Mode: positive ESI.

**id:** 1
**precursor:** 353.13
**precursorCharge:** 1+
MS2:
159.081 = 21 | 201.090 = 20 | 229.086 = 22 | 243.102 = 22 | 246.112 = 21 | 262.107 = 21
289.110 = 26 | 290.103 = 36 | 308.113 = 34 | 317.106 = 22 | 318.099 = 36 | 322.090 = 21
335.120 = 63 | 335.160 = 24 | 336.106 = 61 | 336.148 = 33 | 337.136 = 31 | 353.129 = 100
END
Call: Formula: undetermined. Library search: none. tR 3.0 min.

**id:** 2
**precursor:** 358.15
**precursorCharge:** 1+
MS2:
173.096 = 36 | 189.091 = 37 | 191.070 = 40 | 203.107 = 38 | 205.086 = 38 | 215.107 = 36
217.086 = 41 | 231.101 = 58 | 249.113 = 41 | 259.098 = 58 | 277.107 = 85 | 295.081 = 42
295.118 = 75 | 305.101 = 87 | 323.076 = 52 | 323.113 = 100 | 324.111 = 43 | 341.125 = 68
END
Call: Formula: undetermined. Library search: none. tR 3.0 min.

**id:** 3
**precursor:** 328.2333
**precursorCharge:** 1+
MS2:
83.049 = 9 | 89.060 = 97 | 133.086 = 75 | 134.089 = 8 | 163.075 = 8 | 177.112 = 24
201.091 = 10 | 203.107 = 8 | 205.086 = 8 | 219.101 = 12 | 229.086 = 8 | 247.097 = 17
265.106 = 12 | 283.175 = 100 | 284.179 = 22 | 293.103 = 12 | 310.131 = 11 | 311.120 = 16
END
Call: Fragments with one fitting formula: 89.060 C4H9O2+. Commonly read as 89.060 (polyethylene glycol unit), though other structures fit. Formula: undetermined. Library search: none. tR 2.9 min.

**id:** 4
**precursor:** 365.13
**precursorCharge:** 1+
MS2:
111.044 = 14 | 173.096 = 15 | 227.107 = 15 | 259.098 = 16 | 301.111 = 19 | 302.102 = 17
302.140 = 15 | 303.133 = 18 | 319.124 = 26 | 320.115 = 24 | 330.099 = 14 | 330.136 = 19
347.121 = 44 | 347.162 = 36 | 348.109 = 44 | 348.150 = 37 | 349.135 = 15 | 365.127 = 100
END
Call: Likely metal adduct ion. tR 3.0 min.

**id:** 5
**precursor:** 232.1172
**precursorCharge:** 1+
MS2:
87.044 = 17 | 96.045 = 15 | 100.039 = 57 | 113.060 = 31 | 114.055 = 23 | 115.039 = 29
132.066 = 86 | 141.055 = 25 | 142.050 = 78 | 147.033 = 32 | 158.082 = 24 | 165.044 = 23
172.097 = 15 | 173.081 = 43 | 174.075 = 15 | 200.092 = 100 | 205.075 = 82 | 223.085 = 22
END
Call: Fragments with one fitting formula: 142.050 C6H8NO3+, 132.066 C5H10NO3+, 115.039 C5H7O3+, 114.055 C5H8NO2+, 100.039 C4H6NO2+, 87.044 C4H7O2+. Formula: undetermined. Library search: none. tR 3.1 min.

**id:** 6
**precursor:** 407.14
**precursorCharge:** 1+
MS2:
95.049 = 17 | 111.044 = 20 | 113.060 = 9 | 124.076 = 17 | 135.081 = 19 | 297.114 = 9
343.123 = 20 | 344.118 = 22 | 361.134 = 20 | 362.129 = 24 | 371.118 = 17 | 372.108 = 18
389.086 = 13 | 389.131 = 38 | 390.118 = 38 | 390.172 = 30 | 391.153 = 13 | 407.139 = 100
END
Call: Formula: undetermined. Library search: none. tR 2.9 min.

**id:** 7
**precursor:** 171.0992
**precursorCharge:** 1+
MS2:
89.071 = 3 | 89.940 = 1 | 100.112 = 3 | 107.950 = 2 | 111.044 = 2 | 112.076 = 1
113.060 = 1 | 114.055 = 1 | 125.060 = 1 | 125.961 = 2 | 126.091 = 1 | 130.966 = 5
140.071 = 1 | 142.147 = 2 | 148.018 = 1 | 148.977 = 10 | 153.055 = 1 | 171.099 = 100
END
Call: Fragments with one fitting formula: 114.055 C5H8NO2+. Formula: undetermined. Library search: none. tR 3.0 min.

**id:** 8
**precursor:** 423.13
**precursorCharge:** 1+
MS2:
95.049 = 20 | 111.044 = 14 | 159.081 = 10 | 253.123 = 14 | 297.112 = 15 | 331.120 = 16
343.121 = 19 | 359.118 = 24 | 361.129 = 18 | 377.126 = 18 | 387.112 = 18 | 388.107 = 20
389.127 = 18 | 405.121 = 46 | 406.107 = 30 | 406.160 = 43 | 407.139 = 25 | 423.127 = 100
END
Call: Formula: undetermined. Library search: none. tR 2.9 min.

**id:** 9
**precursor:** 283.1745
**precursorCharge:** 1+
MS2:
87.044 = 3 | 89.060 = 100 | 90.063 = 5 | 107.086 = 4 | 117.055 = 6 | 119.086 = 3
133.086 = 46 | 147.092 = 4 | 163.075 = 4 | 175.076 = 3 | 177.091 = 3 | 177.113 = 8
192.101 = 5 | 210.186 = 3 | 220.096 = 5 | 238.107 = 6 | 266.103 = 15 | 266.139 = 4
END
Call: Fragments with one fitting formula: 89.060 C4H9O2+. Commonly read as 89.060 (polyethylene glycol unit), though other structures fit. Formula: undetermined. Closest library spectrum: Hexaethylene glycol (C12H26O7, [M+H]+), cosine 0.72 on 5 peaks; too weak to name it. tR 2.9 min.

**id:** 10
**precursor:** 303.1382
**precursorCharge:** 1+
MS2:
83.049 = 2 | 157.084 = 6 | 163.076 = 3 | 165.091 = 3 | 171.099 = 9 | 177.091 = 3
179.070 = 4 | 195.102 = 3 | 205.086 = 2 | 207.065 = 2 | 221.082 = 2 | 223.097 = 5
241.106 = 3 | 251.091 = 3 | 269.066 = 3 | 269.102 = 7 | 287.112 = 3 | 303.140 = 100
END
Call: Formula: undetermined. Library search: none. tR 3.0 min.

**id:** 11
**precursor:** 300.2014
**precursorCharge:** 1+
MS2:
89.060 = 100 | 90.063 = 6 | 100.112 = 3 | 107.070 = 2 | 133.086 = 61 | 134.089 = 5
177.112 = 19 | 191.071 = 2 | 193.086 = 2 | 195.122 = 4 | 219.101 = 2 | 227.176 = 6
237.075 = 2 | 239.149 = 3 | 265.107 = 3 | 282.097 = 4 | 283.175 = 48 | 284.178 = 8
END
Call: Fragments with one fitting formula: 89.060 C4H9O2+. Commonly read as 89.060 (polyethylene glycol unit), though other structures fit. Formula: undetermined. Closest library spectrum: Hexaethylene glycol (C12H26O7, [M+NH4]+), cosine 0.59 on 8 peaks; too weak to name it. tR 2.9 min.

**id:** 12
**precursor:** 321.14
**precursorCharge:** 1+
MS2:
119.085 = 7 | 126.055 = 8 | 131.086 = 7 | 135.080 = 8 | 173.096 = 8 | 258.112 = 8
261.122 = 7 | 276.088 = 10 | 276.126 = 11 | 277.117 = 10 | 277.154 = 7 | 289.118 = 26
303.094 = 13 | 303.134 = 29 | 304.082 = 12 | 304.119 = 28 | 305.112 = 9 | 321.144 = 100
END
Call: Fragments with one fitting formula: 131.086 C10H11+. Formula: undetermined. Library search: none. tR 3.0 min.

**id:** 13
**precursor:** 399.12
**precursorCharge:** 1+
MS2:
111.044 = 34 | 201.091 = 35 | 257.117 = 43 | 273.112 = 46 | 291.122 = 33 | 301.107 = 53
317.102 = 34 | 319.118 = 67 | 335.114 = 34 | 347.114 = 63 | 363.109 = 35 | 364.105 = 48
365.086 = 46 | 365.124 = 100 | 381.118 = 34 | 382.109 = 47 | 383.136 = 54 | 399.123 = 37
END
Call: Likely calcium adduct ion: CaC16H25NO8+. tR 3.0 min.

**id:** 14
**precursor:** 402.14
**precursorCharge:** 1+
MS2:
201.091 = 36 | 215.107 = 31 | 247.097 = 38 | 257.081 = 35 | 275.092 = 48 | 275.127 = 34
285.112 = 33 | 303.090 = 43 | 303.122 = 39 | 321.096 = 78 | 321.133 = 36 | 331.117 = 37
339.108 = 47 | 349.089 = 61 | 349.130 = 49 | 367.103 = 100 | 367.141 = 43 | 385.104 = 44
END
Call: Formula: undetermined. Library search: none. tR 2.9 min.

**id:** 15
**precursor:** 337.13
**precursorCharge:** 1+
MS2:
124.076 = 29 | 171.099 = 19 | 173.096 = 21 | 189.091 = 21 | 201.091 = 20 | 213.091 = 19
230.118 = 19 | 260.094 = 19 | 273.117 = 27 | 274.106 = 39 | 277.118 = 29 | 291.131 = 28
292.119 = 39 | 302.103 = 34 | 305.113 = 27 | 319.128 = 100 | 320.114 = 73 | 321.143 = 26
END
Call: Likely metal adduct ion. tR 2.9 min.

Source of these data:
Source given for the study: environmental samples
MS platform: Q Exactive
Preparation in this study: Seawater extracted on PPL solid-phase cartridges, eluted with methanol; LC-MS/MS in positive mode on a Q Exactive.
Method: positive mode
Extract: PPL solid-phase extraction
Material: seawater dissolved organic matter
Dataset: Marine DOM Hawaii K-Bay Survey
Keywords: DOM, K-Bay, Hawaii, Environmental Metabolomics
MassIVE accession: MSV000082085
